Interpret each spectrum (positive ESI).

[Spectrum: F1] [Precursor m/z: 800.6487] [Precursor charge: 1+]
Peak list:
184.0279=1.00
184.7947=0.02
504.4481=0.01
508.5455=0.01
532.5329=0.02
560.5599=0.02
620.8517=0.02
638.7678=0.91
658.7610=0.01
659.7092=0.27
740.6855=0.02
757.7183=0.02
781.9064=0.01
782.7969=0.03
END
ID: Tentative composition C46H91NO7P+. A better scan would help confirm this. Some main peaks are unassigned, so the spectrum may be mixed. RT 63.1 min.

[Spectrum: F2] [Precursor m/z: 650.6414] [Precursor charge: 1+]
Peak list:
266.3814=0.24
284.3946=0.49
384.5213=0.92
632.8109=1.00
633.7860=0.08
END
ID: Ion formula C42H84NO3+; adduct and structure open. A better scan would help confirm this. RT 63.5 min.

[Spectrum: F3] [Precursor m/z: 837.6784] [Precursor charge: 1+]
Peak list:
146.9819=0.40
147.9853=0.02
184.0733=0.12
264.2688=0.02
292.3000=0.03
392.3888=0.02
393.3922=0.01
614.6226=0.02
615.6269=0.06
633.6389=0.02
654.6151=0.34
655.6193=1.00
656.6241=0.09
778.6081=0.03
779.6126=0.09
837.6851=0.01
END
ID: Ion formula C47H95N2NaO6P+; adduct and structure open. Estimated probability 0.96. RT 63.6 min.
Peaks: m/z 837.6851 precursor | m/z 146.9819 C2H5NaO4P+

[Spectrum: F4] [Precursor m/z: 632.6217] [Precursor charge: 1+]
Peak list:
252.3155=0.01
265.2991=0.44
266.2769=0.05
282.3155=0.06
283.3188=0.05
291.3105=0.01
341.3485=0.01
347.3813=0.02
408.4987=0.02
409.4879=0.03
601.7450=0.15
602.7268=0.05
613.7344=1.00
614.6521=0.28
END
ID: Ion formula C42H80NO2+; adduct and structure open. The selected precursor is its M+2 isotope peak. RT 63.9 min.

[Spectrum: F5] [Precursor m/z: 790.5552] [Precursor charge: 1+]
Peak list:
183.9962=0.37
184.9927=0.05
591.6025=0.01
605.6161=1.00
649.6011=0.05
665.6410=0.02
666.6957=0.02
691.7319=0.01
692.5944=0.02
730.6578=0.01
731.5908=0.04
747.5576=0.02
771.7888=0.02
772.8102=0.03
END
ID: Ion formula C42H81NO10P+; adduct and structure open. A better scan would help confirm this. RT 64.0 min.

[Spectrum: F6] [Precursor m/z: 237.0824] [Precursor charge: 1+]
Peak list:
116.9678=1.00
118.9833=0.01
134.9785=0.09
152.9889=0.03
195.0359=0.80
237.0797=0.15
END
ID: Likely calcium adduct ion: CaC8H21O3S+. Estimated probability 0.93. RT 64.6 min.

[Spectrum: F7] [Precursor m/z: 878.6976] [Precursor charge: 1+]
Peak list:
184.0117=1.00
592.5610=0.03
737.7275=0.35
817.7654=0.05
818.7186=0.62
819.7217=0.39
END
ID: Ion formula C52H97NO7P+; adduct and structure open. A better scan would help confirm this. RT 64.7 min.

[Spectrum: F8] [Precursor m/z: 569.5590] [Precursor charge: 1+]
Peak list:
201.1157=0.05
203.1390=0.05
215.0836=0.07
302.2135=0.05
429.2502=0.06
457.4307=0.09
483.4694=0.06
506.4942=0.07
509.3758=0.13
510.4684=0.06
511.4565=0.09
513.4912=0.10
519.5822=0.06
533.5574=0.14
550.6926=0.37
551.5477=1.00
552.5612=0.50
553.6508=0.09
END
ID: Tentative composition C35H73N2O3+. Another ion of the same compound would help confirm this. RT 65.0 min.

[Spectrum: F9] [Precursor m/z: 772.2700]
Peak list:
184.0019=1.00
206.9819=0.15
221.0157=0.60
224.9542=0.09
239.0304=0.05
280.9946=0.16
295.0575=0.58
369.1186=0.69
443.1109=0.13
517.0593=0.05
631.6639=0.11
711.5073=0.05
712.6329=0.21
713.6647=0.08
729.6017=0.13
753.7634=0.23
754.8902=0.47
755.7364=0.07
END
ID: Likely siloxane background ion. A better scan would help confirm this. Estimated probability 0.93. RT 65.5 min.

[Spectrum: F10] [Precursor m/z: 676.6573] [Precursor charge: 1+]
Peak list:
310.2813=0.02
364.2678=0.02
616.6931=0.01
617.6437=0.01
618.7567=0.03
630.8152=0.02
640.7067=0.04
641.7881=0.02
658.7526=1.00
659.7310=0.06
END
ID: Ion formula C44H86NO3+; adduct and structure open. A better scan would help confirm this. RT 65.5 min.

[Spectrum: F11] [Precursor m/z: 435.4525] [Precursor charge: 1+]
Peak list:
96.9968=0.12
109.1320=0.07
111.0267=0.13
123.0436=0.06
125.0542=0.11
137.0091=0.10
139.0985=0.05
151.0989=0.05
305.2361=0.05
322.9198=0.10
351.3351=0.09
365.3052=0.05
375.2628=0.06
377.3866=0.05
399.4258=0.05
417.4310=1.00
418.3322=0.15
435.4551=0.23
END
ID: Ion formula C30H59O+; adduct and structure open. A better scan would help confirm this. Some main peaks are unassigned, so the spectrum may be mixed. RT 66.0 min.

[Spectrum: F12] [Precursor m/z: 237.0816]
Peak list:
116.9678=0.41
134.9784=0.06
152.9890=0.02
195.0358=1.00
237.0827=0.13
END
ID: Likely calcium adduct ion: CaC8H21O3S+. Estimated probability 0.93. RT 66.0 min.

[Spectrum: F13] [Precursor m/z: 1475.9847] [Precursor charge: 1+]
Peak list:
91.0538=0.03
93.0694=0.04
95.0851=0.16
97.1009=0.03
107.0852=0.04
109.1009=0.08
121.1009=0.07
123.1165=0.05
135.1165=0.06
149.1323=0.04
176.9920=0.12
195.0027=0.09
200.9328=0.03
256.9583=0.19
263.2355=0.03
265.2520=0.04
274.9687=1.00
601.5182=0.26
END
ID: Tentative composition C81H146NaO17P2+. Likely class: Glycerophospholipids. Estimated probability 0.71. RT 66.1 min.
Peaks: m/z 274.9687 C3H10NaO9P2+ | m/z 265.2520 C18H33O+ | m/z 256.9583 C3H8NaO8P2+ | m/z 195.0027 C3H9NaO6P+ | m/z 176.9920 C3H7NaO5P+ | m/z 135.1165 C10H15+ | m/z 123.1165 C9H15+ | m/z 121.1009 C9H13+ | m/z 109.1009 C8H13+ | m/z 107.0852 C8H11+ | m/z 95.0851 C7H11+ | m/z 93.0694 C7H9+

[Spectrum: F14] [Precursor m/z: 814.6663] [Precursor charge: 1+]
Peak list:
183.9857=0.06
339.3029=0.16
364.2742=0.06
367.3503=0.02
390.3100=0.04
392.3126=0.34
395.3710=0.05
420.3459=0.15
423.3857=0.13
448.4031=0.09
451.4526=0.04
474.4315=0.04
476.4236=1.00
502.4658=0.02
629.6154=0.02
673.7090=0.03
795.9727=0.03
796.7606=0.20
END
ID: Ion formula C47H93NO7P+; adduct and structure open. A better scan would help confirm this. Estimated probability 0.95. RT 66.9 min.
Peaks: m/z 476.4236 C27H59NO3P+ | m/z 423.3857 C30H49N+• | m/z 420.3459 C26H46NO3+ | m/z 339.3029 C25H39+

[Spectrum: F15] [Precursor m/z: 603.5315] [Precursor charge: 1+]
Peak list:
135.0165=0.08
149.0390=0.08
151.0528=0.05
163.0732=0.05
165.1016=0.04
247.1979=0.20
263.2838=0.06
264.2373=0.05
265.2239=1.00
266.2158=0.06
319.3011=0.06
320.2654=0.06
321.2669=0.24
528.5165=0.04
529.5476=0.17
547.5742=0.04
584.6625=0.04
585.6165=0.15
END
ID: Tentative composition C39H71O4+. Some main peaks are unassigned, so the spectrum may be mixed. RT 66.9 min.

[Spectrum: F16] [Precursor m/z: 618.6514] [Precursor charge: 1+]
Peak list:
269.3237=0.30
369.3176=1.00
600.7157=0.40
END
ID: Ion formula C42H84NO+; adduct and structure open. A better scan would help confirm this. RT 67.1 min.

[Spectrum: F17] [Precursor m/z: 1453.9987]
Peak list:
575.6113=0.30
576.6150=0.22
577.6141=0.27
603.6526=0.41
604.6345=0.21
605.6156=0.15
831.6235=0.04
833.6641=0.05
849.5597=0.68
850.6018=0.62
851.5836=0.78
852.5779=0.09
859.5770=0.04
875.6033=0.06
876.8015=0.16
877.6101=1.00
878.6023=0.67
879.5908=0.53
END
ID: Tentative composition C79H146NaO17P2+. The selected precursor is its M+2 isotope peak. RT 67.3 min.

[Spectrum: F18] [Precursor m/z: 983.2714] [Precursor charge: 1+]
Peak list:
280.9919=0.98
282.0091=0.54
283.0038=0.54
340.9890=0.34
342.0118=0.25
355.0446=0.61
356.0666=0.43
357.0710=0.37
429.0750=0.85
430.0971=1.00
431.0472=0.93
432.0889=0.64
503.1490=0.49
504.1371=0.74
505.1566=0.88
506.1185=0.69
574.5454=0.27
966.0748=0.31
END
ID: Likely siloxane background ion. A better scan would help confirm this. Estimated probability 0.93. RT 67.6 min.

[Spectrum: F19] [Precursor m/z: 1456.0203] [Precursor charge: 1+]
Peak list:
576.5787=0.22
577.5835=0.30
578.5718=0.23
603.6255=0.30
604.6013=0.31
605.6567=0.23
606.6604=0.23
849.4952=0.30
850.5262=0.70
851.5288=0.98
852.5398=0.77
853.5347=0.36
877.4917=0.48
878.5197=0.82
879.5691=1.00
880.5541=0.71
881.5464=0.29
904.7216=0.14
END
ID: Tentative composition C81H149O17P2+. Another ion of the same compound would help confirm this. Some main peaks are unassigned, so the spectrum may be mixed. RT 67.6 min.

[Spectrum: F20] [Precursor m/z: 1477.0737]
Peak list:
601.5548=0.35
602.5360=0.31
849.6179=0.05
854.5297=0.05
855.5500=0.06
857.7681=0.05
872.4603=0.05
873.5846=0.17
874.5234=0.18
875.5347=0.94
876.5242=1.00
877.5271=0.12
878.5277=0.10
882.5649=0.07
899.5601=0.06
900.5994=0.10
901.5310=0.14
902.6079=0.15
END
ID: Tentative composition C81H154NO17P2+. The selected precursor is its M+2 isotope peak. RT 67.6 min.

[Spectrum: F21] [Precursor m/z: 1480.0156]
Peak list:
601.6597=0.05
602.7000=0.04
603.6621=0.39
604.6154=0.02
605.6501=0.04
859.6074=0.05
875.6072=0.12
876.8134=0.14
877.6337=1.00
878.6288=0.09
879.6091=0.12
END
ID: Tentative composition C81H150NaO17P2+. A better scan would help confirm this. Some main peaks are unassigned, so the spectrum may be mixed. RT 67.9 min.

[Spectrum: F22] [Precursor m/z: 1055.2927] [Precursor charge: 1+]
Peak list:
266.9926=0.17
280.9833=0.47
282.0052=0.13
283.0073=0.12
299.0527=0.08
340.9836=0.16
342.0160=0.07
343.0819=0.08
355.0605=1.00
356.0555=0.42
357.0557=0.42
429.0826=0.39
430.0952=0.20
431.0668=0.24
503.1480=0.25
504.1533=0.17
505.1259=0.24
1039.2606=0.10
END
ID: Likely siloxane background ion. A better scan would help confirm this. Estimated probability 0.93. RT 68.3 min.

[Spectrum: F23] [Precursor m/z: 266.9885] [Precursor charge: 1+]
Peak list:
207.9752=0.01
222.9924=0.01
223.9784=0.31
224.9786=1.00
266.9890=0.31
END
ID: Likely inorganic or metal-containing ion. Estimated probability 0.80. RT 68.5 min.

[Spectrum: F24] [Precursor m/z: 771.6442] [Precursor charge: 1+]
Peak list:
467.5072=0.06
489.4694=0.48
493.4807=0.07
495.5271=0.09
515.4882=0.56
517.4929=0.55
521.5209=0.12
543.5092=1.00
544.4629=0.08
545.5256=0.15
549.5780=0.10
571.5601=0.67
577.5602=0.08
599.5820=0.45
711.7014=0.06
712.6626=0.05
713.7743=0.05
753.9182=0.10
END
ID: Ion formula C47H88NaO6+; adduct and structure open. A better scan would help confirm this. RT 68.7 min.

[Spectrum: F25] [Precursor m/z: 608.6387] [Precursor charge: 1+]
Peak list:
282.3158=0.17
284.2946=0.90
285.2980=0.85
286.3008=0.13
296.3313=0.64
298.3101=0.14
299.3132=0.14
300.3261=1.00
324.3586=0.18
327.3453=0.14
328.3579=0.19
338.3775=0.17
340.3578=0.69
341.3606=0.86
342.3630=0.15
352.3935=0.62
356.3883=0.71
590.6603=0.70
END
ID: No confident match or formula. RT 68.8 min.

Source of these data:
Organism or sample type: Homo sapiens
Acquired on: LTQ Orbitrap Velos
Sample metadata: time: 18 hours; treatment: MERS-CoV delta16 mutant infection; method: lipidomics, positive mode; material: Calu-3 2B4 cells
Title: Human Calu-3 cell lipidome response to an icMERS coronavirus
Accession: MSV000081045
